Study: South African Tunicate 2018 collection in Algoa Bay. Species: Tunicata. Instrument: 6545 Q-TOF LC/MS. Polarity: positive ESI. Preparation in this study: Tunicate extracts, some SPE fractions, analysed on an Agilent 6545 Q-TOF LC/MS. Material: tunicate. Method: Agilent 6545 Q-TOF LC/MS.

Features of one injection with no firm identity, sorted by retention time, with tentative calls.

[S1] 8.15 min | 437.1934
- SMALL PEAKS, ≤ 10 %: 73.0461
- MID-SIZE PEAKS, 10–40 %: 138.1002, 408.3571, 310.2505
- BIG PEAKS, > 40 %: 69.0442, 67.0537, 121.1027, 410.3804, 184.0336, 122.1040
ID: Tentative composition C24H30NaO6+. This scan alone may not settle the call. Much of the strong signal is not assigned to this ion.

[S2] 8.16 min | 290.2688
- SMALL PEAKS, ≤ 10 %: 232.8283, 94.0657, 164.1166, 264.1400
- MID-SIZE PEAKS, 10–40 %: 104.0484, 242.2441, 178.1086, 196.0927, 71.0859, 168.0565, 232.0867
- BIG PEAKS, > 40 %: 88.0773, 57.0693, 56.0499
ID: Tentative composition C16H36NO3+. Much of the strong signal is not assigned to this ion.

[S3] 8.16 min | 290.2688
- SMALL PEAKS, ≤ 10 %: 131.0462
- MID-SIZE PEAKS, 10–40 %: 58.0664, 228.0910, 184.0365, 128.0640, 94.0659 [C6H8N+], 195.0933
- BIG PEAKS, > 40 %: 56.0495 [C3H6N+], 88.0746 [C4H10NO+], 91.0539 [C7H7+], 57.0709
ID: Likely formula C16H35NO3 ([M+H]+, ion C16H36NO3+). This scan alone may not settle the call.

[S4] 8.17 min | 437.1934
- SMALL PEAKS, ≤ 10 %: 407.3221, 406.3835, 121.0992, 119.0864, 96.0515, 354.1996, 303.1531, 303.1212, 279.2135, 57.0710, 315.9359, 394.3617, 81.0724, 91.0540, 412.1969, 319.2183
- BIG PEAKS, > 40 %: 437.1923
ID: Tentative composition C24H30NaO6+. This scan alone may not settle the call.

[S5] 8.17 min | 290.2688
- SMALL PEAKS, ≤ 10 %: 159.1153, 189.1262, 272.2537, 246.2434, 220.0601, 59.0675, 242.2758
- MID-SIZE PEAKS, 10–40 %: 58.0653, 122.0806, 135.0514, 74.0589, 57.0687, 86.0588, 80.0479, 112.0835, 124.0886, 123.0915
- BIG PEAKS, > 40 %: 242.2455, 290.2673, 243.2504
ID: Likely formula C16H35NO3 ([M+H]+, ion C16H36NO3+).

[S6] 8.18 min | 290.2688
- SMALL PEAKS, ≤ 10 %: 275.1521, 71.0863 [C5H11+], 162.1238, 237.1009
- MID-SIZE PEAKS, 10–40 %: 55.0550 [C4H7+], 163.1201, 57.0710, 217.0873, 191.0864, 120.0798, 118.0855 [C5H12NO2+], 60.0448 [C2H6NO+], 124.0854, 135.0793, 56.0489 [C3H6N+], 217.8396, 180.0796, 171.0899, 95.0847 [C7H11+]
- BIG PEAKS, > 40 %: 88.0756 [C4H10NO+], 74.0591 [C3H8NO+]
ID: Likely formula C16H35NO3 ([M+H]+, ion C16H36NO3+).

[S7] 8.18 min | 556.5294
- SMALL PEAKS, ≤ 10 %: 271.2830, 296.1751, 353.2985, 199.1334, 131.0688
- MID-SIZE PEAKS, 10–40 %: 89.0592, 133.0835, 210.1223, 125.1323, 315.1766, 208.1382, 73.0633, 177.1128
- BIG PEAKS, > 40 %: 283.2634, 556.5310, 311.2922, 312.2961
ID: Tentative composition C34H70NO4+.

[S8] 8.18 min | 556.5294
- SMALL PEAKS, ≤ 10 %: 57.0692 [C4H9+], 108.0829, 133.0874, 220.2101, 400.1414, 85.1007 [C6H13+], 271.2127, 444.3641, 116.0811
- MID-SIZE PEAKS, 10–40 %: 95.0844 [C7H11+], 87.0444 [C4H7O2+], 278.9606, 88.0748 [C4H10NO+], 71.0874, 81.0681, 313.2962, 118.0843, 104.1074 [C5H14NO+], 69.0703 [C5H9+], 122.0797
- BIG PEAKS, > 40 %: 311.2949 [C20H39O2+], 283.2634 [C18H35O2+], 312.2977, 284.2689
ID: Tentative composition C34H70NO4+. This scan alone may not settle the call.

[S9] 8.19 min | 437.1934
- SMALL PEAKS, ≤ 10 %: 423.2048, 303.2315, 117.0904 [C6H13O2+], 363.9854
- MID-SIZE PEAKS, 10–40 %: 123.1030, 303.1227 [C17H19O5+], 119.0846 [C9H11+], 69.0700 [C5H9+], 338.2880, 215.0830, 72.0438, 89.0601
- BIG PEAKS, > 40 %: 437.1907 [C24H30NaO6+ (precursor)], 117.0682, 150.0822, 344.1305
ID: Tentative composition C24H30NaO6+. This scan alone may not settle the call.

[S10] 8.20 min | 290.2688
- SMALL PEAKS, ≤ 10 %: 60.0438 [C2H6NO+], 232.1000, 86.0585, 164.1028, 216.0027, 207.1325
- MID-SIZE PEAKS, 10–40 %: 57.0706 [C4H9+], 290.2695 [C16H36NO3+ (precursor)], 243.2497, 56.0494 [C3H6N+], 122.0806 [C4H12NO3+], 149.0240, 74.0590 [C3H8NO+], 58.0718, 232.1195, 244.2064
- BIG PEAKS, > 40 %: 242.2478 [C15H32NO+ loss of CH4O2], 88.0749 [C4H10NO+]
ID: Ion formula C16H36NO3+; adduct and structure open. This scan alone may not settle the call.

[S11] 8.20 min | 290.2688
- SMALL PEAKS, ≤ 10 %: 108.0811 [C7H10N+], 85.1001 [C6H13+], 150.0772, 121.1025, 251.1174, 247.0767, 184.1014, 134.1070
- MID-SIZE PEAKS, 10–40 %: 124.1117 [C8H14N+], 122.0950, 145.0978, 118.0858 [C5H12NO2+], 58.0651 [C3H8N+], 68.0488 [C4H6N+], 57.0692 [C4H9+], 171.1021, 248.1763, 211.0921
- BIG PEAKS, > 40 %: 56.0496 [C3H6N+], 88.0762 [C4H10NO+]
ID: Ion formula C16H36NO3+; adduct and structure open.
Chance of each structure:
- 16-hydroxypalmitic acid, O=C(O)CCCCCCCCCCCCCCCO as [M+NH4]+, p=30%
- hydroxyhexadecanoate, CCCCCCCCCCCCCCC(O)C(=O)O as [M+NH4]+, p=5%
- 2-[2-hydroxyethyl(3-nonoxypropyl)amino]ethanol, CCCCCCCCCOCCCN(CCO)CCO as [M+H]+, p=5%
- none of these, p=60%

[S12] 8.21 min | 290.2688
- SMALL PEAKS, ≤ 10 %: 58.0651 [C3H8N+], 220.1792, 168.0840, 71.0481 [C4H7O+], 117.0727, 216.0068
- MID-SIZE PEAKS, 10–40 %: 88.0753 [C4H10NO+], 74.0596 [C3H8NO+], 243.2502, 162.1276, 86.0595 [C4H8NO+], 57.0687, 56.0492 [C3H6N+], 122.0824
- BIG PEAKS, > 40 %: 242.2467 [C15H32NO+ loss of CH4O2], 290.2673 [C16H36NO3+ (precursor)]
ID: Likely formula C16H35NO3 ([M+H]+, ion C16H36NO3+). This scan alone may not settle the call.
Chance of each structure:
- hydroxyhexadecanoate, CCCCCCCCCCCCCCC(O)C(=O)O as [M+NH4]+, p=10%
- 1-(2,2-dimethylheptylamino)-3-(2-ethoxyethoxy)propan-2-ol, CCCCCC(C)(C)CNCC(O)COCCOCC as [M+H]+, p=3%
- 7-hydroxyhexadecanoic acid, CCCCCCCCCC(O)CCCCCC(=O)O as [M+NH4]+, p=3%
- 1-[bis(2-hydroxyethyl)amino]dodecan-2-ol, CCCCCCCCCCC(O)CN(CCO)CCO as [M+H]+, p=3%
- none of these, p=81%

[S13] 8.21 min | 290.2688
- SMALL PEAKS, ≤ 10 %: 214.1223, 74.0613, 192.0911
- MID-SIZE PEAKS, 10–40 %: 71.0837, 159.0790, 59.0515, 89.0785, 57.0687, 275.1524
- BIG PEAKS, > 40 %: 88.0750 [C4H10NO+], 56.0492 [C3H6N+]
ID: Likely formula C16H35NO3 ([M+H]+, ion C16H36NO3+).
Chance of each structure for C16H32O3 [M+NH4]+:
- hexadecaneperoxoic acid, CCCCCCCCCCCCCCCC(=O)OO, p=12%
- none of these, p=88%

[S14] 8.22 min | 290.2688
- MID-SIZE PEAKS, 10–40 %: 182.0203, 88.0768, 131.0701 [C6H11O3+], 174.0949, 153.0420, 118.0852 [C5H12NO2+], 94.0659 [C6H8N+], 81.0713
- BIG PEAKS, > 40 %: 57.0691 [C4H9+], 53.0393 [C4H5+], 69.0705 [C5H9+], 123.0443, 92.0512, 74.0601 [C3H8NO+], 56.0504 [C3H6N+]
ID: Likely formula C16H35NO3 ([M+H]+, ion C16H36NO3+).
Chance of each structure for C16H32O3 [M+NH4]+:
- hydroxyhexadecanoate, CCCCCCCCCCCCCCC(O)C(=O)O, p=16%
- none of these, p=84%

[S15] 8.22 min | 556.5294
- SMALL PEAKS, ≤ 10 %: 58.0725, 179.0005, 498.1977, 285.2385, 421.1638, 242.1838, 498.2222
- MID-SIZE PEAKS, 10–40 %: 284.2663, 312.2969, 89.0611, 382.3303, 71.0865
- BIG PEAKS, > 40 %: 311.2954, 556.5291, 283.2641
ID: Tentative composition C34H70NO4+. This scan alone may not settle the call.

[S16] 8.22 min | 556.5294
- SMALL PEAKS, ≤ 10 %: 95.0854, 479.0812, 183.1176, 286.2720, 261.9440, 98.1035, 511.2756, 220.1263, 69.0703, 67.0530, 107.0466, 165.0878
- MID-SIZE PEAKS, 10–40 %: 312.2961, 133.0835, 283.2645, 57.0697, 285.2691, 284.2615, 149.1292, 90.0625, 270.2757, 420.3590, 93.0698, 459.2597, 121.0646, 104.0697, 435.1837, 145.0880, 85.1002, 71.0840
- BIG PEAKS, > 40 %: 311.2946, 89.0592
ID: Likely formula C34H66O4 ([M+NH4]+, ion C34H70NO4+).
